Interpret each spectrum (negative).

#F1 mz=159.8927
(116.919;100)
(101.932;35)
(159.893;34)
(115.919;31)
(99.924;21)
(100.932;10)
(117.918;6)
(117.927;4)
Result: Likely inorganic or metal-containing ion. The spectrum may be mixed. Observed at 1942 s. CE 21.5.

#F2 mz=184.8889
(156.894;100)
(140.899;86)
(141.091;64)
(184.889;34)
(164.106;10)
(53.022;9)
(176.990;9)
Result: Mass differences fit CO to 156.894, CO2 to 140.899. The spectrum may be mixed. Observed at 1942 s. CE 21.5.

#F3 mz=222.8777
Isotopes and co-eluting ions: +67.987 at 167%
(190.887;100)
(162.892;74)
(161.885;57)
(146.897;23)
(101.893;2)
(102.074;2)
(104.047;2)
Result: Likely inorganic or metal-containing ion. Observed at 1943 s. CE 21.5.

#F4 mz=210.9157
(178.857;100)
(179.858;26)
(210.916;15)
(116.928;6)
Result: Likely inorganic or metal-containing ion. The spectrum may be mixed. Observed at 1943 s. CE 21.5.

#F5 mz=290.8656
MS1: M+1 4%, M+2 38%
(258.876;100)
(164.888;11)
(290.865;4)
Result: Likely inorganic or metal-containing ion. A better scan would help confirm this. Observed at 1944 s. CE 21.5.

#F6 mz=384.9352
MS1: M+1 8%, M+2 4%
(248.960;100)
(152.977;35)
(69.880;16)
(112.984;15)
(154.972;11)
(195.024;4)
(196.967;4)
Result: Likely inorganic or metal-containing ion. Observed at 1944 s. CE 21.5.

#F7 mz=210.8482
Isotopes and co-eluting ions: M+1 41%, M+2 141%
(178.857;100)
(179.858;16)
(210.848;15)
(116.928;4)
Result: Likely inorganic or metal-containing ion. Observed at 1945 s. CE 21.5.

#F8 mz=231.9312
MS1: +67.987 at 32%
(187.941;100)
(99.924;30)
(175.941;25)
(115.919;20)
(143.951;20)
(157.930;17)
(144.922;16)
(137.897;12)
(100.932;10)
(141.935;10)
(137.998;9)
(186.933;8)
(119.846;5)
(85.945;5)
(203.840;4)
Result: Likely inorganic or metal-containing ion. Observed at 1945 s. CE 21.5.

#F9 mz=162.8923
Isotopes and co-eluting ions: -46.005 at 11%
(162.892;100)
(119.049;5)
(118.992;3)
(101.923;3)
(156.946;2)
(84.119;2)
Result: Likely inorganic or metal-containing ion. A better scan would help confirm this. Observed at 1946 s. CE 21.5.

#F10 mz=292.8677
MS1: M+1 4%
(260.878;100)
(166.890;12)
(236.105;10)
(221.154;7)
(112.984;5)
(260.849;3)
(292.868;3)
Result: Likely inorganic or metal-containing ion. Observed at 1947 s. CE 21.5.

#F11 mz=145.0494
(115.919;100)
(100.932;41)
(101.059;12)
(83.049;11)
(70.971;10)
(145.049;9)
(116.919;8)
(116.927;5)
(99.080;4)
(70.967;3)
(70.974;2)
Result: Likely inorganic or metal-containing ion. The spectrum may be mixed. Observed at 1947 s. CE 21.5.

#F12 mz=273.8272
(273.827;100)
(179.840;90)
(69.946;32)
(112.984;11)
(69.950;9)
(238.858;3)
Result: Likely inorganic or metal-containing ion. Observed at 1947 s. CE 21.5.

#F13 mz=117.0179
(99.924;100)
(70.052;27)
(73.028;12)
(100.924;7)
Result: Likely inorganic or metal-containing ion. The spectrum may be mixed. Observed at 1947 s. CE 21.5.

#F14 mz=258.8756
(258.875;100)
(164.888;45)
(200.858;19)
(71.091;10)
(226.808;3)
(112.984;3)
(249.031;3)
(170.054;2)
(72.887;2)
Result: Likely inorganic or metal-containing ion. Observed at 1947 s. CE 21.5.

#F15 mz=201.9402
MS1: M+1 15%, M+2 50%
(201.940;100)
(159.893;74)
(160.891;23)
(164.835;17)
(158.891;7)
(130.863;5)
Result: Likely inorganic or metal-containing ion. Observed at 1948 s. CE 21.5.

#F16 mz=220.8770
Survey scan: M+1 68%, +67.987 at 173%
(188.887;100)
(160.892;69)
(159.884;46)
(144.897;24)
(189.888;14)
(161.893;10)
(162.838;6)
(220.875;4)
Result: Likely inorganic or metal-containing ion. Observed at 1948 s. CE 21.5.

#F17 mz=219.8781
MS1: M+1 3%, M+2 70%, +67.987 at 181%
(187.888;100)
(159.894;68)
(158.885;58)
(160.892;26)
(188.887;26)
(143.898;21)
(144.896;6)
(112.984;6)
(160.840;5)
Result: Likely inorganic or metal-containing ion. Observed at 1948 s. CE 21.5.

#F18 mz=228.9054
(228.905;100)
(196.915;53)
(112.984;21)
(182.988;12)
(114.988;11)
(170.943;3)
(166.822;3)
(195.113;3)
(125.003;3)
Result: Likely inorganic or metal-containing ion. Observed at 1948 s. CE 21.5.

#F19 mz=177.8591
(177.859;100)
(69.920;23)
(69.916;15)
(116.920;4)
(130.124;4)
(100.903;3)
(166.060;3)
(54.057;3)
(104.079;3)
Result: Likely inorganic or metal-containing ion. A better scan would help confirm this. Observed at 1949 s. CE 21.5.

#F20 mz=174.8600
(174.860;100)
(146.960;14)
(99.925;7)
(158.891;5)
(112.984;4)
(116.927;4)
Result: Likely inorganic or metal-containing ion. Observed at 1950 s. CE 21.5.

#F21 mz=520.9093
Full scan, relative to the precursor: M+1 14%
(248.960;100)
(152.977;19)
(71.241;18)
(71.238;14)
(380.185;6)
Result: Likely inorganic or metal-containing ion. A better scan would help confirm this. Observed at 1950 s. CE 21.5.

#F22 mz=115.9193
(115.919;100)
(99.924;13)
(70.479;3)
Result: Likely inorganic or metal-containing ion. A better scan would help confirm this. Observed at 1951 s. CE 21.5.

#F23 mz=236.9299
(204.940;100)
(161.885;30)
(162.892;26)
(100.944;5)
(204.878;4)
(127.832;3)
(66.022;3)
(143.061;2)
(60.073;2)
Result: Likely inorganic or metal-containing ion. Observed at 1951 s. CE 21.5.

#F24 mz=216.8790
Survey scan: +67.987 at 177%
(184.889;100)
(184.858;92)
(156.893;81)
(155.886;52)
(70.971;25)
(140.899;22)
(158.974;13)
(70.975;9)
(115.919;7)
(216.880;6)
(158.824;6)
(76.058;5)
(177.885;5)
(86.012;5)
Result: Likely inorganic or metal-containing ion. Observed at 1951 s. CE 21.5.

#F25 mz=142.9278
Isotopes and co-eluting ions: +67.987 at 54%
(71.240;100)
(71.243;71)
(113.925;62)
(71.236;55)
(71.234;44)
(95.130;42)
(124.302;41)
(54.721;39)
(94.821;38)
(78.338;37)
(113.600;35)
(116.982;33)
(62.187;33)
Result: Likely inorganic or metal-containing ion. A better scan would help confirm this. Observed at 1952 s. CE 21.5.

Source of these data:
Sample origin: Solanum lycopersicum
Instrument: Thermo Q Exactive Plus Orbitrap
Sample metadata: strain: Moneymaker; extract: isopropanol/chloroform/methanol lipid extraction; material: roots; treatment: hypoxia (48 h waterlogging); method: C30 reversed phase, negative mode; chromatography: Reversed phase; Thermo Accucore C30 (150 x 2.1mm,2.6um)
Project: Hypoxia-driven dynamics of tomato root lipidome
